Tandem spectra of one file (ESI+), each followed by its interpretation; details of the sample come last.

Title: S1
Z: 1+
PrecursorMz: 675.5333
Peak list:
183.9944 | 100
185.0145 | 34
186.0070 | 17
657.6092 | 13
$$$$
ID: Tentative composition C37H74N2O6P+. The selected precursor is its M+2 isotope peak. Observed at 14.1 min.

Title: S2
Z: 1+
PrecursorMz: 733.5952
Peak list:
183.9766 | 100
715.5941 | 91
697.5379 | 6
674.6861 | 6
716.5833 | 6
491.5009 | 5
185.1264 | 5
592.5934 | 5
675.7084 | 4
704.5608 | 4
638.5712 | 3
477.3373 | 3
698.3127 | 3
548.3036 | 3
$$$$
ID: Tentative composition C45H81O7+. Observed at 16.1 min.

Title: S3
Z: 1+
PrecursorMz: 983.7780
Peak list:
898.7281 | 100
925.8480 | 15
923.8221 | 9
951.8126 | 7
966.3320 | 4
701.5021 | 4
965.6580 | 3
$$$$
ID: Tentative composition C63H103N2O6+. Another ion of the same compound would help confirm this. (p = 0.59). Observed at 26.1 min.
Peak assignments: 898.7281 = C59H96NO5+

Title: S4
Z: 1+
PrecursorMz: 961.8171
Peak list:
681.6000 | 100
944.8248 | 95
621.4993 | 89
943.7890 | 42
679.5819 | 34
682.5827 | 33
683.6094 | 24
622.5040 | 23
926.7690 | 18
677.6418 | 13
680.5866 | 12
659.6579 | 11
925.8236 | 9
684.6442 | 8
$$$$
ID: Ion formula C61H110NaO6+; adduct and structure open. A better scan would help confirm this. Observed at 28.8 min.

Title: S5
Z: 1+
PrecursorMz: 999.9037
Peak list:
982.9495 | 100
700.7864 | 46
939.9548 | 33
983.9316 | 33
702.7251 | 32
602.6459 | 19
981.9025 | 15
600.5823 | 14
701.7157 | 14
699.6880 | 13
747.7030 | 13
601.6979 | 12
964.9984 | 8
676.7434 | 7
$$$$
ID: Tentative composition C63H119N2O6+. Another ion of the same compound would help confirm this. Observed at 29.4 min.

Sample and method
Source: Homo sapiens
Acquired on: LTQ Velos ETD
Study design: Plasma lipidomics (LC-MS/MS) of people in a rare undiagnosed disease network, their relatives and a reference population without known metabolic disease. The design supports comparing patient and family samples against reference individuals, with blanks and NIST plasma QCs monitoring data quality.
Sample metadata: material: blood plasma; method: LC-MS/MS lipidomics positive mode; clinical group: undiagnosed disease network participant (proband or relative)
Title: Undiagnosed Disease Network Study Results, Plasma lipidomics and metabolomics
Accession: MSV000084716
